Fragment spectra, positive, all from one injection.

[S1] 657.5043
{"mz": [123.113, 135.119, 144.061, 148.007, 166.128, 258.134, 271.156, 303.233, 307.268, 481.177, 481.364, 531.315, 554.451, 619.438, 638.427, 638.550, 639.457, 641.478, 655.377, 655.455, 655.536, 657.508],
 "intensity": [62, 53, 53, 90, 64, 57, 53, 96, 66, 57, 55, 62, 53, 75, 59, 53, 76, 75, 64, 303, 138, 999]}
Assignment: Tentative composition C39H70NaO6+. Another ion of the same compound would help confirm this. Retention time: 10.8 min.

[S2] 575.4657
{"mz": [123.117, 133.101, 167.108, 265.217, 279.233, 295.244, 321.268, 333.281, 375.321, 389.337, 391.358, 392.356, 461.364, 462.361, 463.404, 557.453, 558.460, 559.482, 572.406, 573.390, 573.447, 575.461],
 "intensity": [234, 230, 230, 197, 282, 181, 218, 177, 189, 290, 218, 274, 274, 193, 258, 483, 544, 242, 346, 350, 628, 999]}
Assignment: Tentative composition C36H63O5+. This scan alone may not settle the call. Retention time: 10.8 min.

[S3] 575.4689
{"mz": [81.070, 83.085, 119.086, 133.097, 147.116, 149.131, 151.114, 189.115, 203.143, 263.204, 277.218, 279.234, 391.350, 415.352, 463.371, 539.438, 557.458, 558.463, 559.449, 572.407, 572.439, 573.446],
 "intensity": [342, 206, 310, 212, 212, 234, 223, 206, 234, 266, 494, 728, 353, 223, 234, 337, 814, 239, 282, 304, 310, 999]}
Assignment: Losses from the precursor: H2O to 557.458. Small ions: 83.085 C6H11+, 81.070 C6H9+. No confident formula. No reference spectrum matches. Retention time: 10.8 min.

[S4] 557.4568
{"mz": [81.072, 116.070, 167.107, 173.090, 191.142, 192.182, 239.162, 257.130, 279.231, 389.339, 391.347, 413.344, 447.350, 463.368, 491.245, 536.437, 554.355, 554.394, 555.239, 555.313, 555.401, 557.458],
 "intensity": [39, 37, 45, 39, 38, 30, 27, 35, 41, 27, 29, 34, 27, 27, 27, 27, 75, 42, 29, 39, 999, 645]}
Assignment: Tentative composition C36H61O4+. This scan alone may not settle the call. Some main peaks are unassigned, so the spectrum may be mixed. Retention time: 10.9 min.

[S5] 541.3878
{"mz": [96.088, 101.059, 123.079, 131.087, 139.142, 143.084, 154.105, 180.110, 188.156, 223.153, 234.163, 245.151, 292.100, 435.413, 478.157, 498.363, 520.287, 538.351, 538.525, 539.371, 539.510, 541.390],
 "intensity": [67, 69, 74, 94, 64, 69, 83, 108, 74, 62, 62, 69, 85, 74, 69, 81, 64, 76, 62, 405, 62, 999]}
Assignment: Tentative composition C34H53O5+. This scan alone may not settle the call. Retention time: 10.8 min.

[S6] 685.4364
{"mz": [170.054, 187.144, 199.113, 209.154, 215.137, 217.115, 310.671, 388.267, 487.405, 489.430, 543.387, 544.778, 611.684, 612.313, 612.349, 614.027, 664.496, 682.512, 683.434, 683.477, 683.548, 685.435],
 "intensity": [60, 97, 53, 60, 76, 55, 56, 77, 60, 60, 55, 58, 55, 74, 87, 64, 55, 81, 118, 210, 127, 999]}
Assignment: Ion formula C42H63NaO4P+; adduct and structure open. Another ion of the same compound would help confirm this. Retention time: 10.8 min.

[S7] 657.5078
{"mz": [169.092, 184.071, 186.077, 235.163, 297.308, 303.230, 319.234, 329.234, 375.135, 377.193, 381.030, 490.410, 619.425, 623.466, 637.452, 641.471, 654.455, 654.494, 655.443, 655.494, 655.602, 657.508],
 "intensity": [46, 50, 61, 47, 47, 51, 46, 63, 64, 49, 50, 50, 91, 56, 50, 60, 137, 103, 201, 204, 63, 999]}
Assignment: Tentative composition C39H70NaO6+. Another ion of the same compound would help confirm this. Retention time: 10.8 min.

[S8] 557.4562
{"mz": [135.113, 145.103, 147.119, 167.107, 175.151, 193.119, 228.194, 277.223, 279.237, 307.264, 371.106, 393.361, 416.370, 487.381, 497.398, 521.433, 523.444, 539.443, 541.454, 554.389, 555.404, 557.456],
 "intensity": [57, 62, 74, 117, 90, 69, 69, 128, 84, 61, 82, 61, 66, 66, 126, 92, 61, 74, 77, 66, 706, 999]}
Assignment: Tentative composition C36H61O4+. Retention time: 10.8 min.

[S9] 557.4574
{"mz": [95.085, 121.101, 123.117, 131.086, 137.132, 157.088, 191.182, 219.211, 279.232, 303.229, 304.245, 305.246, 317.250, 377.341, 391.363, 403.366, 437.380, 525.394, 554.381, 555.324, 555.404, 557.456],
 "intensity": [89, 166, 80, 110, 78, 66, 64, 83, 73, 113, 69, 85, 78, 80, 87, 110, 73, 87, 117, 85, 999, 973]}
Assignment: Tentative composition C36H61O4+. This scan alone may not settle the call. Retention time: 10.8 min.

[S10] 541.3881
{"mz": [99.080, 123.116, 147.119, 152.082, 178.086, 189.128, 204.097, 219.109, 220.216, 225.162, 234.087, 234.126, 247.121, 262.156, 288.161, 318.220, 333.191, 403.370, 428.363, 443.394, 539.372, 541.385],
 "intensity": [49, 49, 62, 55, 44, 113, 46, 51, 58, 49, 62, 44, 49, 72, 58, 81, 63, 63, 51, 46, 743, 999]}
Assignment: Tentative composition C34H53O5+. This scan alone may not settle the call. Retention time: 10.8 min.

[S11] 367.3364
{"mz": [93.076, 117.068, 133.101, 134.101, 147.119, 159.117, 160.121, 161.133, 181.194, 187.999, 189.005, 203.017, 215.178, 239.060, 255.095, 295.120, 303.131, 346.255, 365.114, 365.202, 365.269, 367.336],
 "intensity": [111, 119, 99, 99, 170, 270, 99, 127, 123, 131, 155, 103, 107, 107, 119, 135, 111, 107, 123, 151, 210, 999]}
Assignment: Ion formula C27H43+; adduct and structure open. This scan alone may not settle the call. Retention time: 10.7 min.

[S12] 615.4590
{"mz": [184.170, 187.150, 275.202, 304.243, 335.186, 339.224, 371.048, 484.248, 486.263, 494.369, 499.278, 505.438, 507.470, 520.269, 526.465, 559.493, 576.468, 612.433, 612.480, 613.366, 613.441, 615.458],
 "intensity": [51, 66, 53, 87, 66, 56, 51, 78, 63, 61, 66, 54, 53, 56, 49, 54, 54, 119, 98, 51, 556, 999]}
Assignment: Tentative composition C36H64NaO6+. This scan alone may not settle the call. Retention time: 10.9 min.

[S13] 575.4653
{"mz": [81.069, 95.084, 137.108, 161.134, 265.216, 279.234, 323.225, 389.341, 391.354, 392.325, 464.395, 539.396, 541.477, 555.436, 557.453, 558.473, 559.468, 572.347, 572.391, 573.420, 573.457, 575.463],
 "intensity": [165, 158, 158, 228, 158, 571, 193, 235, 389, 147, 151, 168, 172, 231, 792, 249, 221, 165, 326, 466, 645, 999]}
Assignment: Tentative composition C36H63O5+. This scan alone may not settle the call. Retention time: 10.9 min.

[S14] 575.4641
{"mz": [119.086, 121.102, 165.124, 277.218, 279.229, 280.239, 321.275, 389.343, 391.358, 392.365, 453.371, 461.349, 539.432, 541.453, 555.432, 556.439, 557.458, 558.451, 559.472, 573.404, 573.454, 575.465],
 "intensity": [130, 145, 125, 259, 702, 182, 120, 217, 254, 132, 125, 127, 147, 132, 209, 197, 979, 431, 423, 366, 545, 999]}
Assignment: Tentative composition C36H63O5+. This scan alone may not settle the call. Retention time: 10.9 min.

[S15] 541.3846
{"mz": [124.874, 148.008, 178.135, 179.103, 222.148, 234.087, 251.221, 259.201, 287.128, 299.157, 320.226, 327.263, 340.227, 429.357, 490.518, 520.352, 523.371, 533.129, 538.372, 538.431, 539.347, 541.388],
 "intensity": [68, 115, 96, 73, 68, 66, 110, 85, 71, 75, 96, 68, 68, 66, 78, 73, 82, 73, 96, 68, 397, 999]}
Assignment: Tentative composition C34H53O5+. This scan alone may not settle the call. Retention time: 10.9 min.

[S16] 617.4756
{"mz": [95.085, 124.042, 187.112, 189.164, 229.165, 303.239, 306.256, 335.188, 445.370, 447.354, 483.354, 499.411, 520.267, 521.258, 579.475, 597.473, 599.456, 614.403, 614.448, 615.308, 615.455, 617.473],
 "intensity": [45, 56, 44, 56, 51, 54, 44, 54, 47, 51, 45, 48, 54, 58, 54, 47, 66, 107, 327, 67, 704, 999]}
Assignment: Tentative composition C36H66NaO6+. This scan alone may not settle the call. Retention time: 10.8 min.

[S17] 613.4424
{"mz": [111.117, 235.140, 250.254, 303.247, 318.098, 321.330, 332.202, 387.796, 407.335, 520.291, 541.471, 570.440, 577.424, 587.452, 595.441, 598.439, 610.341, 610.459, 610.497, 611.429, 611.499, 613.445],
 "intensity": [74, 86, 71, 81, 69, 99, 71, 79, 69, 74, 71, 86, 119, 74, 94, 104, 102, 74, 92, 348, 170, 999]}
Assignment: Tentative composition C38H61O6+. This scan alone may not settle the call. Retention time: 10.8 min.

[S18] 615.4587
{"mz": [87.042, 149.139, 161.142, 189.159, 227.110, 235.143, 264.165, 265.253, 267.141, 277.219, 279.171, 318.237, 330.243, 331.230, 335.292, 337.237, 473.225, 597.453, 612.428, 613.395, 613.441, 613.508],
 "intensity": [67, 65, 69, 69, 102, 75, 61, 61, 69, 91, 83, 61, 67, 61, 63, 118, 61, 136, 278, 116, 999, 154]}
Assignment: Tentative composition C36H64NaO6+. This scan alone may not settle the call. Retention time: 10.8 min.

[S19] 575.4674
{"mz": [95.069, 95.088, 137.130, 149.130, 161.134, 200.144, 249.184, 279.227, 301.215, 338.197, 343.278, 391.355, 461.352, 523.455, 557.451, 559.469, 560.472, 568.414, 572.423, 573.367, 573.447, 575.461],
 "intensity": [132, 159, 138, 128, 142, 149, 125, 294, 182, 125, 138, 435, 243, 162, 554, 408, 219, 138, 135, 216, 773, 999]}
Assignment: Tentative composition C36H63O5+. Retention time: 10.8 min.

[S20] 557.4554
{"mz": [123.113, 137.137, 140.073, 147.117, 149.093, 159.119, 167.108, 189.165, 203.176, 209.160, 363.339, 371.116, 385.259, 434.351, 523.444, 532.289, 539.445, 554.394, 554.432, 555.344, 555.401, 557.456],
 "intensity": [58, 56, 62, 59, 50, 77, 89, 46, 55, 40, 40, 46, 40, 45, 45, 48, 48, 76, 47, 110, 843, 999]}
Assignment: Tentative composition C36H61O4+. This scan alone may not settle the call. Retention time: 10.8 min.

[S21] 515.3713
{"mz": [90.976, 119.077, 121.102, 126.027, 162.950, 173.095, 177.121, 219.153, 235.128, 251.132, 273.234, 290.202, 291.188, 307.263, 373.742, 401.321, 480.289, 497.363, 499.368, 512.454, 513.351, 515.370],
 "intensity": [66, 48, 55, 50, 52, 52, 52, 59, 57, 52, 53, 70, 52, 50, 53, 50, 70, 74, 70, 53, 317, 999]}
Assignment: Tentative composition C30H52NaO5+. This scan alone may not settle the call. Retention time: 10.7 min.

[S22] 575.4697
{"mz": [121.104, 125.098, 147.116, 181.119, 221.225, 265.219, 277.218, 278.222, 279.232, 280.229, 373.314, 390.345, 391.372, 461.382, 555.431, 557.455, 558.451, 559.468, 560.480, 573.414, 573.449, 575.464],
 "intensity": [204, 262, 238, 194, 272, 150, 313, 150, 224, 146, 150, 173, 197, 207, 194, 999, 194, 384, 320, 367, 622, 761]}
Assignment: Ion formula C36H63O5+; adduct and structure open. This scan alone may not settle the call. Retention time: 10.8 min.

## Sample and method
Species: Mus musculus
Instrument: maXis
Preparation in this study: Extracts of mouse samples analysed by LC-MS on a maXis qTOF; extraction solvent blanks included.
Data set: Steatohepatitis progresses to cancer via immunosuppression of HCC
